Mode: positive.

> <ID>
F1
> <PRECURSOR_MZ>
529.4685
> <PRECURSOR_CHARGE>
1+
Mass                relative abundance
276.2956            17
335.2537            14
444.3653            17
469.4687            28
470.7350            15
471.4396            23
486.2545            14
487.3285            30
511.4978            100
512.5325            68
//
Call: Composition C32H62N2NaO2+; not identified further. This ion alone may not settle the call. Eluted at 20.8 min.

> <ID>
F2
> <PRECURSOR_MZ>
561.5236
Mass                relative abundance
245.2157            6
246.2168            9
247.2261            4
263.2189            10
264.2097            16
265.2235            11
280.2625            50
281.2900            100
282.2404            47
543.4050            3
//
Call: Best ion formula, uncertain: C36H67N2O2+. What was isolated is the M+2 isotope of that ion. Eluted at 21.3 min.

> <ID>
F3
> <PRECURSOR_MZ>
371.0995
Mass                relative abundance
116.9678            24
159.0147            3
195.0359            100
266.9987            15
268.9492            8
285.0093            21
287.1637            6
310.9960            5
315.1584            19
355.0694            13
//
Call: Reads as siloxane background ion. Eluted at 20.7 min.

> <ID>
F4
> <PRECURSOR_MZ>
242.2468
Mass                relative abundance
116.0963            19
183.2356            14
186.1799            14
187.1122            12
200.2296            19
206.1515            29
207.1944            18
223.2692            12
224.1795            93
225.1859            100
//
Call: Best ion formula, uncertain: C15H32NO+. A better scan would help confirm this. Some main peaks are unassigned, so the spectrum may be mixed. Eluted at 19.8 min.

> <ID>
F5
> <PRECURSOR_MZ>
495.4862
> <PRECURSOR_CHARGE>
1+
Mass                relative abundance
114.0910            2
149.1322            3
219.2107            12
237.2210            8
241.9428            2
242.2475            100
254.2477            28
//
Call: Best ion formula, uncertain: C31H63N2O2+. Eluted at 20.1 min.
Candidates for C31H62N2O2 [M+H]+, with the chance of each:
  N-[(pentadecanoylamino)methyl]pentadecanamide, CCCCCCCCCCCCCCC(=O)NCNC(=O)CCCCCCCCCCCCCC 0.24
  none of these 0.76
Peaks:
  254.2477 = C16H32NO+
  242.2475 = C15H32NO+
  237.2210 = C16H29O+
  219.2107 = C16H27+

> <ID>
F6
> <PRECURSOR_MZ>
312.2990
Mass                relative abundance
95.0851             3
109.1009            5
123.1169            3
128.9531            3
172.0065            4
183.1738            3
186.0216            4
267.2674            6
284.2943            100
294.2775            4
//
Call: Candidate ion formulas, none certain: C18H38N3O+, score 0.43. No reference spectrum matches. Eluted at 20.1 min.

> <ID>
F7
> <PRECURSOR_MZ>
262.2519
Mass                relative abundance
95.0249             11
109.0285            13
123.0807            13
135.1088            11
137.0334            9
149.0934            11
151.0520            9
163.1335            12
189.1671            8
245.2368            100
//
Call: Composition C18H32N+; not identified further. A better scan would help confirm this. Some main peaks are unassigned, so the spectrum may be mixed. Eluted at 21.3 min.

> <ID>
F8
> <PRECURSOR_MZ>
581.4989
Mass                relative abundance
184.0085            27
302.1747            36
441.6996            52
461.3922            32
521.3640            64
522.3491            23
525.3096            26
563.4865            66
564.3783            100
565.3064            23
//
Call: Best ion formula, uncertain: C36H66N2NaO2+. This ion alone may not settle the call. Eluted at 21.3 min.

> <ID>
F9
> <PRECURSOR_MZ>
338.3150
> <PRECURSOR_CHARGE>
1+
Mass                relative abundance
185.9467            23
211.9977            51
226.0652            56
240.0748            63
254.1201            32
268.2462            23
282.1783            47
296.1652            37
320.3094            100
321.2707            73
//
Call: No formula scored well. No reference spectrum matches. Eluted at 21.2 min.

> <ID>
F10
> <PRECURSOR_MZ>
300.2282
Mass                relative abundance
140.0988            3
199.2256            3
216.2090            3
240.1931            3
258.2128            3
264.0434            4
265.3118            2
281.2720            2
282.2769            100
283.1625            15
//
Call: Best ion formula, uncertain: C18H31NNaO+. This ion alone may not settle the call. Some main peaks are unassigned, so the spectrum may be mixed. Eluted at 20.2 min.

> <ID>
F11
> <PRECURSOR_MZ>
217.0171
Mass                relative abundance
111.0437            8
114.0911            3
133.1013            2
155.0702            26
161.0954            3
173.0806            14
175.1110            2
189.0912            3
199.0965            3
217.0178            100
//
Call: No formula scored well. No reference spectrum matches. Eluted at 21.1 min.

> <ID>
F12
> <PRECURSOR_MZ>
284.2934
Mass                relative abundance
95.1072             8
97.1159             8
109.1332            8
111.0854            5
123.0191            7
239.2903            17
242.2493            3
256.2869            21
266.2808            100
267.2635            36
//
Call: Best ion formula, uncertain: C18H38NO+. Eluted at 20.2 min.

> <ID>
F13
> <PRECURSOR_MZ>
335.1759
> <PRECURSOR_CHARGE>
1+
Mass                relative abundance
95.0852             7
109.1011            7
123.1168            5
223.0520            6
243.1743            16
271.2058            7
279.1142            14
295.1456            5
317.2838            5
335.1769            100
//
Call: Losses from the precursor: C4H8 to 279.1142. Low-mass fragments fit 123.1168 C9H15+, 109.1011 C8H13+, 95.0852 C7H11+. Candidate ion formulas, none certain: C20H28ClO2+, score 0.25. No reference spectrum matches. Eluted at 21.0 min.

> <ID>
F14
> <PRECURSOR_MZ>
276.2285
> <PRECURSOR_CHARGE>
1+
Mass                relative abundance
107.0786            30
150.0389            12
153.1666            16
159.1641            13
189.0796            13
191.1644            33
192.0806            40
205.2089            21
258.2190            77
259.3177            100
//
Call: Composition C16H31NNaO+; not identified further. This ion alone may not settle the call. Some main peaks are unassigned, so the spectrum may be mixed. Eluted at 20.5 min.

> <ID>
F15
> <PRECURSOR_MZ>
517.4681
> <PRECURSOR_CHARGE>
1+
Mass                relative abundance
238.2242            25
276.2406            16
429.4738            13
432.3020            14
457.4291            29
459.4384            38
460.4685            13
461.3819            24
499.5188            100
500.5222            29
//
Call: Best ion formula, uncertain: C31H62N2NaO2+. This ion alone may not settle the call. Eluted at 20.3 min.

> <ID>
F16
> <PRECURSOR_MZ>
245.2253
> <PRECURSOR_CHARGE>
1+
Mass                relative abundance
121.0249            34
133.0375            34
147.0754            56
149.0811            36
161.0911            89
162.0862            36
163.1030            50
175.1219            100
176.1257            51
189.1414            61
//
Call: Best ion formula, uncertain: C18H29+. This ion alone may not settle the call. Some main peaks are unassigned, so the spectrum may be mixed. Eluted at 21.3 min.

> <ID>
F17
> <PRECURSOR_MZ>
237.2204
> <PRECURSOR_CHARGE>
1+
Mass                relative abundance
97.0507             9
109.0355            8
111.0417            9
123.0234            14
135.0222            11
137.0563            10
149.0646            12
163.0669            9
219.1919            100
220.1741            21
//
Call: Composition C16H29O+; not identified further. A better scan would help confirm this. Some main peaks are unassigned, so the spectrum may be mixed. Eluted at 20.0 min.

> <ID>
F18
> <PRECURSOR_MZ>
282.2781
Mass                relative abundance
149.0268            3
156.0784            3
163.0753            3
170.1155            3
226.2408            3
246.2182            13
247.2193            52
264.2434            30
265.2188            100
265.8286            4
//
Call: Composition C18H36NO+; not identified further. A better scan would help confirm this. Some main peaks are unassigned, so the spectrum may be mixed. Eluted at 21.1 min.

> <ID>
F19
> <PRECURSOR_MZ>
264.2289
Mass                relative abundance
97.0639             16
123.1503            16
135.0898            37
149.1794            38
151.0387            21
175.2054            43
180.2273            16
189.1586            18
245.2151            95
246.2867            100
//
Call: Best ion formula, uncertain: C15H31NNaO+. This ion alone may not settle the call. Some main peaks are unassigned, so the spectrum may be mixed. Eluted at 20.1 min.

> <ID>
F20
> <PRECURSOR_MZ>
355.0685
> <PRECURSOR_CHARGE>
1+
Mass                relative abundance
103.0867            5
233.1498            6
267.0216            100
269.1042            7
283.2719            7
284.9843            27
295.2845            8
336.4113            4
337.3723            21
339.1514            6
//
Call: Reads as siloxane background ion. A better scan would help confirm this. Eluted at 20.6 min.

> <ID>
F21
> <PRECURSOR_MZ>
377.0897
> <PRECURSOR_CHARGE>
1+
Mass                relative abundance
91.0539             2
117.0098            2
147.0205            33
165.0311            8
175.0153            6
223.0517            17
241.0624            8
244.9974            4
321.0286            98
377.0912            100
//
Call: Reads as metal adduct ion. Eluted at 20.7 min.

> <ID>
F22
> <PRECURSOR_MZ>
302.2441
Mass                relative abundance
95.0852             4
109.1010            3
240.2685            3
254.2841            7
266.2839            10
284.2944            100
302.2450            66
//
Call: Composition C18H33NNaO+; not identified further. This ion alone may not settle the call. Some main peaks are unassigned, so the spectrum may be mixed. Eluted at 20.0 min.

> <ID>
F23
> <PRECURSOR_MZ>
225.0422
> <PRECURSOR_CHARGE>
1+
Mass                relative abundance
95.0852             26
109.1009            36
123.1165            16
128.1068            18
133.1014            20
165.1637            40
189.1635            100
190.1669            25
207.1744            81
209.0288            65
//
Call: No formula scored well. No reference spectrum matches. Eluted at 21.2 min.

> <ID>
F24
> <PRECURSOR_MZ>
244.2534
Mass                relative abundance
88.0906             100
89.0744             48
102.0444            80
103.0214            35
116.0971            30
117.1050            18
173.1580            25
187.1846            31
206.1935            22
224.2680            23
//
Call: No formula scored well. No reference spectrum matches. Eluted at 20.4 min.

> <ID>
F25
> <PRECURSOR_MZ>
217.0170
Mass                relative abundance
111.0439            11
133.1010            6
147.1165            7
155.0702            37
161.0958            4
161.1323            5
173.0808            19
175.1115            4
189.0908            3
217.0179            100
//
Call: Low-mass fragments fit 111.0439 C6H7O2+. No formula scored well. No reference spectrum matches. Eluted at 19.9 min.

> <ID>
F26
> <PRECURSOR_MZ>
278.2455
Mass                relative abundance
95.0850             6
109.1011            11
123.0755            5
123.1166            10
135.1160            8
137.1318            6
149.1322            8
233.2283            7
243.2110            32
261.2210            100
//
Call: Losses from the precursor: NH3 to 261.2210. Candidate ion formulas, none certain: C18H32NO+, score 0.69. The first would be C18H31NO as [M+H]+. Under C18H32NO+: main product ions: 261.2210 C18H29O+, 243.2110 C18H27+, 149.1322 C11H17+, 137.1318 C10H17+, 135.1160 C10H15+, 123.1166 C9H15+, 109.1011 C8H13+, 95.0850 C7H11+. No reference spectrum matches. Eluted at 20.1 min.

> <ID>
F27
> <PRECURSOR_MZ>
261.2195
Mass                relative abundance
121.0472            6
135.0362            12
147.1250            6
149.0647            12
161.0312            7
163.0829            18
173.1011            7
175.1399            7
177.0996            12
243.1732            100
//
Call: Best ion formula, uncertain: C18H29O+. A better scan would help confirm this. Some main peaks are unassigned, so the spectrum may be mixed. Eluted at 20.4 min.

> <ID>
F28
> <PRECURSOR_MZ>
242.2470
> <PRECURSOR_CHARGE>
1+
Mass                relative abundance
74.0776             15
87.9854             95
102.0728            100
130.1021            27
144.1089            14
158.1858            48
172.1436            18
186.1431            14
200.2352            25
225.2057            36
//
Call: Best ion formula, uncertain: C15H32NO+. A better scan would help confirm this. Some main peaks are unassigned, so the spectrum may be mixed. Eluted at 20.9 min.

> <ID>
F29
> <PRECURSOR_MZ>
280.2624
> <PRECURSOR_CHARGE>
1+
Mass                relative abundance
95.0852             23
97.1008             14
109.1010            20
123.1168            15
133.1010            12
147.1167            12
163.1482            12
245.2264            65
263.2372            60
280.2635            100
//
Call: Ion C18H34NO+, likely [M+H]+ of C18H33NO; structure open. Eluted at 20.0 min.
Peaks:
  280.2635 = precursor
  263.2372 = C18H31O+ loss of NH3
  245.2264 = C18H29+ loss of H2O + NH3
  163.1482 = C12H19+
  147.1167 = C11H15+
  133.1010 = C10H13+
  123.1168 = C9H15+
  109.1010 = C8H13+
  97.1008 = C7H13+
  95.0852 = C7H11+

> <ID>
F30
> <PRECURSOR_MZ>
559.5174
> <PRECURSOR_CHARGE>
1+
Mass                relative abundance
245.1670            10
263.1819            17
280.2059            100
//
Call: Composition C36H67N2O2+; not identified further. A better scan would help confirm this. Eluted at 21.1 min.
Peaks:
  280.2059 = C20H26N+

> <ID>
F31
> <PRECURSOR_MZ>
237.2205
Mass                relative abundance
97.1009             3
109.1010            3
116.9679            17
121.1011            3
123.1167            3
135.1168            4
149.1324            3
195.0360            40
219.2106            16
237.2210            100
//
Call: Composition C16H29O+; not identified further. Eluted at 20.8 min.

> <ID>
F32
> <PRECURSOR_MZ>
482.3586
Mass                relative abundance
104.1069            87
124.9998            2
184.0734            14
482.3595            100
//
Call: Probably LPC O-16:0, C24H52NO6P, as [M+H]+. Eluted at 20.9 min.
Peaks:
  482.3595 = precursor
  184.0734 = C5H15NO4P+
  104.1069 = C5H14NO+

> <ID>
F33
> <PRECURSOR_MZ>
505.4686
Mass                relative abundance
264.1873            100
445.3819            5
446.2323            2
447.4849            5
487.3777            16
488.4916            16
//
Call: Best ion formula, uncertain: C30H62N2NaO2+. This ion alone may not settle the call. Eluted at 20.4 min.

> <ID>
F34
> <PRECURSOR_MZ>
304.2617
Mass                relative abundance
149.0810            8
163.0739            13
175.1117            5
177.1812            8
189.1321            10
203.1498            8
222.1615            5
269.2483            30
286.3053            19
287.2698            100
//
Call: Best ion formula, uncertain: C20H34NO+. Some main peaks are unassigned, so the spectrum may be mixed. Eluted at 20.5 min.

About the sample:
Sample origin: Homo sapiens
Mass spectrometer: LTQ Orbitrap Velos
Study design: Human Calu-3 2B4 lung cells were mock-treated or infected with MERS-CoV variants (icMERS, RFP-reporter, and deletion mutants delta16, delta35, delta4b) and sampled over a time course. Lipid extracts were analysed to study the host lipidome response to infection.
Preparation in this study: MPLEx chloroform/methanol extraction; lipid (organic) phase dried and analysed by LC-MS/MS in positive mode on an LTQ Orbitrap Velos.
Treatment: MERS-CoV delta16 mutant infection
Method: lipidomics, positive mode
Material: Calu-3 2B4 cells
Time: 12 hours
Dataset: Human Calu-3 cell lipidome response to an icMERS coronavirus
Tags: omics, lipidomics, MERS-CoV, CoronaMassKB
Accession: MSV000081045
